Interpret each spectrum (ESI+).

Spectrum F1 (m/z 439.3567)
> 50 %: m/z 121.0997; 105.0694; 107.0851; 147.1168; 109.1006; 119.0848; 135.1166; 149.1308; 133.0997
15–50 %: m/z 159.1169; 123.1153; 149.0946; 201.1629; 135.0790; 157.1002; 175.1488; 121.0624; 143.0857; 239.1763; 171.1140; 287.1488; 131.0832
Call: Composition C30H47O2+; not identified further. (p = 1.00). Retention time: 14.5 min.
Fragment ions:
- 105.0694 C8H9+
- 107.0851 C8H11+
- 109.1006 C8H13+
- 119.0848 C9H11+
- 135.1166 C10H15+
- 143.0857 C11H11+
- 147.1168 C11H15+
- 149.0946 C10H13O+
- 157.1002 C12H13+
- 159.1169 C12H15+
- 201.1629 C15H21+

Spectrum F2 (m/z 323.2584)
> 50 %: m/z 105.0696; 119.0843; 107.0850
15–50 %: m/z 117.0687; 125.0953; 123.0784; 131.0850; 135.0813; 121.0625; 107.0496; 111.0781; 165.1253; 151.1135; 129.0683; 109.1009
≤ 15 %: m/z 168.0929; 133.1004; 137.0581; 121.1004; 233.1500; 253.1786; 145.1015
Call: Likely formula C20H34O3 ([M+H]+, ion C20H35O3+). (p = 0.87). Retention time: 14.3 min.
Fragment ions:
- 105.0696 C8H9+
- 107.0496 C7H7O+
- 107.0850 C8H11+
- 109.1009 C8H13+
- 117.0687 C9H9+
- 119.0843 C9H11+
- 125.0953 C8H13O+ (C12H22O2 lost)
- 131.0850 C10H11+ (C10H24O3 lost)
- 145.1015 C11H13+ (C9H22O3 lost)
- 253.1786 C15H25O3+ (C5H10 lost)

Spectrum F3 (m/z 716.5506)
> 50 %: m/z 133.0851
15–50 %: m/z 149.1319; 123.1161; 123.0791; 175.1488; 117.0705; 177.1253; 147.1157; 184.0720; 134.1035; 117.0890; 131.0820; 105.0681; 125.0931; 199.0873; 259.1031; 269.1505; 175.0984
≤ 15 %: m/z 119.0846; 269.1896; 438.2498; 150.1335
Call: Likely formula C36H74O12 ([M+NH4]+, ion C36H78NO12+). This scan alone may not settle the call. (p = 0.70). Retention time: 14.7 min.
Fragment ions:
- 119.0846 C9H11+
- 123.0791 C8H11O+
- 123.1161 C9H15+
- 147.1157 C11H15+
- 149.1319 C11H17+
- 175.0984 C11H13NO+•
- 184.0720 C9H12O4+•
- 259.1031 C11H17NO6+•
- 269.1896 C19H25O+

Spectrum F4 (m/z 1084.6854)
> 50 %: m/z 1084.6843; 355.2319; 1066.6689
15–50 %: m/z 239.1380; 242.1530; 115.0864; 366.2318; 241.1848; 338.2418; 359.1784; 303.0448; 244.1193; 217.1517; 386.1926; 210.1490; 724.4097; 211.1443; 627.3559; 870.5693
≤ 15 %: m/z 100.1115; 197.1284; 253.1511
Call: Mass differences fit H2O to 1066.6689. Low-mass fragments fit 115.0864 C5H11N2O+, 100.1115 C6H14N+. Retention time: 14.4 min.

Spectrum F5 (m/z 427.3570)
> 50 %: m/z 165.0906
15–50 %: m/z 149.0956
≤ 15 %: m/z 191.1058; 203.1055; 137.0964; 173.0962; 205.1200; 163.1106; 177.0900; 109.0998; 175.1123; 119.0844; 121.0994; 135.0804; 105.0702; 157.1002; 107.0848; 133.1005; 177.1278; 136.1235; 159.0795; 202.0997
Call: Ion formula probably C29H47O2+. (p = 0.57). Retention time: 14.6 min.
Fragment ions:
- 105.0702 C8H9+
- 107.0848 C8H11+
- 109.0998 C8H13+
- 119.0844 C9H11+
- 135.0804 C9H11O+
- 137.0964 C9H13O+
- 149.0956 C10H13O+
- 157.1002 C12H13+
- 163.1106 C11H15O+
- 165.0906 C10H13O2+
- 173.0962 C12H13O+
- 177.0900 C11H13O2+
- 177.1278 C12H17O+
- 191.1058 C12H15O2+
- 203.1055 C13H15O2+
Chance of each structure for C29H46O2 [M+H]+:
- CC(C)=CCCC(C)=CCCC(C)CCCC1(C)CCc2c(C)c(O)c(C)c(C)c2O1 0.45
- none of these 0.55

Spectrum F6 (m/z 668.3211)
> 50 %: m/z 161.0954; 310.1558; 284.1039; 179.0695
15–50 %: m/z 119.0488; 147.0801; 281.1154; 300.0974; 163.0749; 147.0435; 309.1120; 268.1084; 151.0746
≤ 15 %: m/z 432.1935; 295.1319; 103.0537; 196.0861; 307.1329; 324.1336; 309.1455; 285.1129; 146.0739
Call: Formula candidates: C33H51NO11P+ (100% of fragment height). Low-mass fragments fit 103.0537 C8H7+. Retention time: 14.3 min.

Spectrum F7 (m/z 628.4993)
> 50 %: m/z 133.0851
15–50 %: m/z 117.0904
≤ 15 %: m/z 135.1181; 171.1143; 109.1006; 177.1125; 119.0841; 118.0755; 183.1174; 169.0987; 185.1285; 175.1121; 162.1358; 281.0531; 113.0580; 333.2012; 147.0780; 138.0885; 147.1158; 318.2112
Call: Likely formula C32H66O10 ([M+NH4]+, ion C32H70NO10+). This scan alone may not settle the call. (p = 0.70). Retention time: 14.7 min.
Fragment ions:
- 109.1006 C8H13+
- 117.0904 C6H13O2+
- 175.1121 C12H15O+
- 177.1125 C8H17O4+
Chance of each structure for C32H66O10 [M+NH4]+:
- CCCCCCCCCCCCCCOCCOCCOCCOCCOCCOCCOCCOCCOCCO 0.24
- CCCCCCCCOCCOCCOCCOCCOCCOCCOCCOCCOCCOCCCCCC 0.03
- CCCCCCCOCCOCCOCCOCCOCCOCCOCCOCCOCCOCCCCCCC 0.03
- none of these 0.70

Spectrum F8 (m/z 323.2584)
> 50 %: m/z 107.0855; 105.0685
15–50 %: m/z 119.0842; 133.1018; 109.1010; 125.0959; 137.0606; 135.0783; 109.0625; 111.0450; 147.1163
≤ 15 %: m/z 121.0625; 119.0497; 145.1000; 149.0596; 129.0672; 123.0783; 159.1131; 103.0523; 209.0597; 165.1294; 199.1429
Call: Likely formula C20H34O3 ([M+H]+, ion C20H35O3+). (p = 0.87). Retention time: 14.3 min.
Fragment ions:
- 105.0685 C8H9+
- 107.0855 C8H11+
- 109.1010 C8H13+
- 119.0842 C9H11+
- 125.0959 C8H13O+ (C12H22O2 lost)
- 145.1000 C11H13+ (C9H22O3 lost)
- 147.1163 C11H15+ (C9H20O3 lost)
- 149.0596 C9H9O2+ (C11H26O lost)
Chance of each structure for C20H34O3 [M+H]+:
- pacificanone A, CCC1CC(C)C(O)(C=CC(C)=CC(C)C(O)CC)C(C)C1=O 0.31
- none of these 0.69

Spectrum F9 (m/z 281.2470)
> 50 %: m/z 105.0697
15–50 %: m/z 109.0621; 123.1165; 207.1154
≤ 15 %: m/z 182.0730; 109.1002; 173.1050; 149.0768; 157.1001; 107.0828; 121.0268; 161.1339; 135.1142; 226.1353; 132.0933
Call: Ion formula probably C18H33O2+. (p = 0.84). Retention time: 14.5 min.
Fragment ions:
- 105.0697 C8H9+ (C10H24O2 lost)
- 109.1002 C8H13+ (C10H20O2 lost)
- 123.1165 C9H15+ (C9H18O2 lost)
Chance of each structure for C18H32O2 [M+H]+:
- 7Z,11E-Hexadecadienyl acetate, CCCCC=CCCC=CCCCCCCOC(C)=O 0.11
- 2-[(3Z,6Z)-nona-3,6-dienoxy]-5-pentyloxolane, CCC=CCC=CCCOC1CCC(CCCCC)O1 0.05
- 6E,11Z-Hexadecadienyl acetate, CCCCC=CCCCC=CCCCCCOC(C)=O 0.03
- none of these 0.81

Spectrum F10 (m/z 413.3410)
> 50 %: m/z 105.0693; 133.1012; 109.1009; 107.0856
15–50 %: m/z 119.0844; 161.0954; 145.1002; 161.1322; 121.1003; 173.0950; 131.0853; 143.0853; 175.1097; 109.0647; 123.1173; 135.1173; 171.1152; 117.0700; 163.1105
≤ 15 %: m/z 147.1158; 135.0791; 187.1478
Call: Likely formula C28H44O2 ([M+H]+, ion C28H45O2+). (p = 0.78). Retention time: 14.5 min.
Fragment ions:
- 105.0693 C8H9+
- 107.0856 C8H11+
- 109.0647 C7H9O+
- 109.1009 C8H13+
- 117.0700 C9H9+
- 119.0844 C9H11+
- 123.1173 C9H15+
- 131.0853 C10H11+
- 135.0791 C9H11O+
- 135.1173 C10H15+
- 143.0853 C11H11+
- 145.1002 C11H13+
- 147.1158 C11H15+
- 161.0954 C11H13O+
- 161.1322 C12H17+
- 163.1105 C11H15O+
- 171.1152 C13H15+
- 173.0950 C12H13O+
- 187.1478 C14H19+

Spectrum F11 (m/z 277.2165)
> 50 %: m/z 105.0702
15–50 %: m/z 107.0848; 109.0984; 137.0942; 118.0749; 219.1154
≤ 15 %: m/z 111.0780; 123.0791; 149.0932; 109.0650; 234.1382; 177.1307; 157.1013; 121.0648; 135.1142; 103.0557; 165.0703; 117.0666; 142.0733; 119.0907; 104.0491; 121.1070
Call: Likely formula C18H28O2 ([M+H]+, ion C18H29O2+). (p = 0.87). Retention time: 14.2 min.
Fragment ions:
- 105.0702 C8H9+ (C10H20O2 lost)
- 107.0848 C8H11+ (C10H18O2 lost)
- 109.0650 C7H9O+ (C11H20O lost)
- 121.0648 C8H9O+ (C10H20O lost)
- 123.0791 C8H11O+ (C10H18O lost)
Chance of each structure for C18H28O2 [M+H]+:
- Phenethyl decanoate, CCCCCCCCCC(=O)OCCc1ccccc1 0.38
- 6,10,14-trimethylpentadeca-5,10,13-triene-2,12-dione, CC(=O)CCC=C(C)CCCC(C)=CC(=O)C=C(C)C 0.03
- none of these 0.59

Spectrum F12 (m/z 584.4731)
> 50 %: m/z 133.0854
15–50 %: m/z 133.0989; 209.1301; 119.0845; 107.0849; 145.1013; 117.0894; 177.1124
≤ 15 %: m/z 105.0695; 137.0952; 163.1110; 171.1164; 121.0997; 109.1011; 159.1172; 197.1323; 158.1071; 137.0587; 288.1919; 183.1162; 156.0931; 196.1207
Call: Likely formula C30H62O9 ([M+NH4]+, ion C30H66NO9+). (p = 0.75). Retention time: 14.7 min.
Fragment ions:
- 105.0695 C8H9+
- 107.0849 C8H11+
- 109.1011 C8H13+
- 119.0845 C9H11+
- 137.0587 C8H9O2+
- 137.0952 C9H13O+
- 145.1013 C11H13+
- 159.1172 C12H15+
- 163.1110 C11H15O+
- 171.1164 C13H15+
- 177.1124 C8H17O4+
- 183.1162 C14H15+
- 197.1323 C15H17+
Chance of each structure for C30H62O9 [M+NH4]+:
- CCCCCCCCCCCCCCOCCOCCOCCOCCOCCOCCOCCOCCO 0.46
- CCCCCCCCOCCOCCOCCOCCOCCOCCOCCOCCOCCCCCC 0.04
- CCCCCCCOCCOCCOCCOCCOCCOCCOCCOCCOCCCCCCC 0.04
- none of these 0.46

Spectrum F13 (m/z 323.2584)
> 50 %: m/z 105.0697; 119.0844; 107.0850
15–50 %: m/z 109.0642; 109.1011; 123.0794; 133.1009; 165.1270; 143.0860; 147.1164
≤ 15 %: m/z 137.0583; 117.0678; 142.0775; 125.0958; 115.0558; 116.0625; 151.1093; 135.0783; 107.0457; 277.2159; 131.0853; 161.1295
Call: Likely formula C20H34O3 ([M+H]+, ion C20H35O3+). (p = 0.87). Retention time: 14.3 min.
Fragment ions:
- 105.0697 C8H9+
- 107.0850 C8H11+
- 109.0642 C7H9O+
- 109.1011 C8H13+
- 119.0844 C9H11+
- 123.0794 C8H11O+
- 125.0958 C8H13O+ (C12H22O2 lost)
- 131.0853 C10H11+ (C10H24O3 lost)
- 137.0583 C8H9O2+ (C12H26O lost)
- 142.0775 C11H10+•
- 143.0860 C11H11+ (C9H24O3 lost)
- 147.1164 C11H15+ (C9H20O3 lost)
- 165.1270 C11H17O+ (C9H18O2 lost)
- 277.2159 C18H29O2+ (C2H6O lost)

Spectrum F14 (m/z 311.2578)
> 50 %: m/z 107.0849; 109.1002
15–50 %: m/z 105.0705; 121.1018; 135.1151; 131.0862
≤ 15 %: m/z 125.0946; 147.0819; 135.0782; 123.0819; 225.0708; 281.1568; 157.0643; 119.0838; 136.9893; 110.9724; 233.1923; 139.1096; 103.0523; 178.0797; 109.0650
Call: Likely formula C19H34O3 ([M+H]+, ion C19H35O3+). Retention time: 14.2 min.

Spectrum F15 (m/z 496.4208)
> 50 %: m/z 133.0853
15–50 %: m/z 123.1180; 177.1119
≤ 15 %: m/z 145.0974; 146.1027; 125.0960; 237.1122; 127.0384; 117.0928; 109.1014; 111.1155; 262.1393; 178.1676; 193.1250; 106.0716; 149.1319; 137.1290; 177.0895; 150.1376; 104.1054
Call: Ion formula probably C26H58NO7+. (p = 0.62). Retention time: 14.8 min.
Fragment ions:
- 109.1014 C8H13+
- 111.1155 C8H15+
- 125.0960 C8H13O+
- 127.0384 C6H7O3+
- 149.1319 C11H17+
- 177.0895 C11H13O2+
Chance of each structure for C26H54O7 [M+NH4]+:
- 3,6,9,12,15,18-Hexaoxadotriacontan-1-ol, CCCCCCCCCCCCCCOCCOCCOCCOCCOCCOCCO 0.45
- none of these 0.55

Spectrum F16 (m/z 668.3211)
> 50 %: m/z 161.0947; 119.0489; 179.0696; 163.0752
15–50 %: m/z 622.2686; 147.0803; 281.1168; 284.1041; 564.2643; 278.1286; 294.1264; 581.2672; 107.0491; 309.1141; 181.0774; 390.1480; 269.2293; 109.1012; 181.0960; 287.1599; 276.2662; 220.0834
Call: Low-mass fragments fit 109.1012 C8H13+, 107.0491 C7H7O+. Retention time: 14.3 min.

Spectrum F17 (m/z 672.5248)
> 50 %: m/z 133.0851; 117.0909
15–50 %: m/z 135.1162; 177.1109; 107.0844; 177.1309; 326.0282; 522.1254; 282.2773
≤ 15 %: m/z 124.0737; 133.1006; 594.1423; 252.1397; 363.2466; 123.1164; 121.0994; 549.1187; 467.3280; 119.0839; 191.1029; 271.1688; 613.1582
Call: Ion formula probably C34H74NO11+. (p = 0.58). Retention time: 14.7 min.
Fragment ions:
- 107.0844 C8H11+
- 117.0909 C6H13O2+
- 123.1164 C9H15+
- 135.1162 C10H15+
- 177.1109 C8H17O4+
- 271.1688 C18H23O2+
- 282.2773 C18H36NO+
Chance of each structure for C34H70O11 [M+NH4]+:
- CCCCCCCCCCCCCCOCCOCCOCCOCCOCCOCCOCCOCCOCCOCCO 0.14
- none of these 0.86

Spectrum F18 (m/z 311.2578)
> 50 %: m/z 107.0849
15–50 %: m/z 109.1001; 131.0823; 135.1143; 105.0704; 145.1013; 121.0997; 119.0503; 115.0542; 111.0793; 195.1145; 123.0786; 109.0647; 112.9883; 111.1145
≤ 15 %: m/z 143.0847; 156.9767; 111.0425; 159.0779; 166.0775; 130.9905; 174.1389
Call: Likely formula C19H34O3 ([M+H]+, ion C19H35O3+). (p = 0.84). Retention time: 14.2 min.
Fragment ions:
- 105.0704 C8H9+
- 107.0849 C8H11+
- 109.0647 C7H9O+
- 109.1001 C8H13+
- 111.0793 C7H11O+
- 115.0542 C9H7+ (C10H28O3 lost)
- 143.0847 C11H11+ (C8H24O3 lost)
- 145.1013 C11H13+ (C8H22O3 lost)
Chance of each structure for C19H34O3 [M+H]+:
- S-Methoprene, COC(C)(C)CCCC(C)CC=CC(C)=CC(=O)OC(C)C 0.34
- ethyl (2E,4E)-11-ethoxy-3,7,11-trimethyldodeca-2,4-dienoate, CCOC(=O)C=C(C)C=CCC(C)CCCC(C)(C)OCC 0.04
- none of these 0.62

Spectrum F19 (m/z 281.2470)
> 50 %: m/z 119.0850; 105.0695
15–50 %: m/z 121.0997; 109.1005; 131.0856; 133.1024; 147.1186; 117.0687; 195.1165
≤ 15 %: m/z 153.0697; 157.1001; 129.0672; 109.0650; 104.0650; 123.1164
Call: Likely formula C18H32O2 ([M+H]+, ion C18H33O2+). (p = 0.70). Retention time: 14.5 min.
Fragment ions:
- 105.0695 C8H9+ (C10H24O2 lost)
- 109.0650 C7H9O+ (C11H24O lost)
- 109.1005 C8H13+ (C10H20O2 lost)
- 117.0687 C9H9+ (C9H24O2 lost)
- 119.0850 C9H11+ (C9H22O2 lost)
- 123.1164 C9H15+ (C9H18O2 lost)
- 131.0856 C10H11+ (C8H22O2 lost)

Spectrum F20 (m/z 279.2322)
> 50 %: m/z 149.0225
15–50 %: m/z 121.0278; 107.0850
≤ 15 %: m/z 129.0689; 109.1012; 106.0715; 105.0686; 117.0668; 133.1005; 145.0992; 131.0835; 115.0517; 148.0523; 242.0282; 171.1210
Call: Ion formula probably C18H31O2+. Some main peaks are unassigned, so the spectrum may be mixed. Retention time: 14.3 min.

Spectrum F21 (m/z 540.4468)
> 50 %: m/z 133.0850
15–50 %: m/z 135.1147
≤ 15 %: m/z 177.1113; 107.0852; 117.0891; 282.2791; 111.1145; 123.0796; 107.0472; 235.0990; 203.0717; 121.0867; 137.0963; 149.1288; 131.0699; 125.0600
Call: Likely formula C28H58O8 ([M+NH4]+, ion C28H62NO8+). (p = 0.75). Retention time: 14.8 min.
Fragment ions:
- 107.0852 C8H11+
- 123.0796 C8H11O+
- 282.2791 C18H36NO+
Chance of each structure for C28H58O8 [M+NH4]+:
- CCCCCCCCCCCCCCOCCOCCOCCOCCOCCOCCOCCO 0.38
- none of these 0.62

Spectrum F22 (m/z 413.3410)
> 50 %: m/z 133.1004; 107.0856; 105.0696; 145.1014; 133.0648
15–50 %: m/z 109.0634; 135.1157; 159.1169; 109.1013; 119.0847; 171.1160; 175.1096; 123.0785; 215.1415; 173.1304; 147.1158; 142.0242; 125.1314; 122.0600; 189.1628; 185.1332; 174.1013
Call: [M+H]+ of C28H44O2; best candidate, uncertain: 1alpha-hydroxyvitamin D2, C=C1C(=CC=C2CCCC3(C)C2CCC3C(C)C=CC(C)C(C)C)CC(O)CC1O. (p = 0.60). Retention time: 14.5 min.
Fragment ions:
- 105.0696 C8H9+
- 107.0856 C8H11+
- 109.1013 C8H13+
- 119.0847 C9H11+
- 125.1314 C9H17+
- 133.0648 C9H9O+
- 135.1157 C10H15+
- 145.1014 C11H13+
- 147.1158 C11H15+
- 159.1169 C12H15+
- 171.1160 C13H15+
- 189.1628 C14H21+
- 215.1415 C15H19O+ (C13H26O lost)
Chance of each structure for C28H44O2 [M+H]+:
- 1alpha-hydroxyvitamin D2, C=C1C(=CC=C2CCCC3(C)C2CCC3C(C)C=CC(C)C(C)C)CC(O)CC1O 0.60
- C=C1CCC(O)(O)CC1=CC=C1CCCC2(C)C1CCC2C(C)C=CC(C)C(C)C 0.05
- none of these 0.35

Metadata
Sample origin: Oldenlandia diffusa
Mass spectrometer: 6545 Q-TOF LC/MS
Study design: Herbal medicine extract of Oldenlandia diffusa (BHSSC) was prepared with 50% ethanol and profiled by LC-Q-TOF in positive ion mode. Five replicate data-dependent acquisition runs are provided with no comparison groups.
Preparation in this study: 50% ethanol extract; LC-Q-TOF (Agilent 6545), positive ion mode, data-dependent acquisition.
Material: herbal medicine (traditional Chinese medicine) extract
Extract: 50% ethanol
Data set: TCM BHSSC 50% EtOH extract Positive ion data
Repository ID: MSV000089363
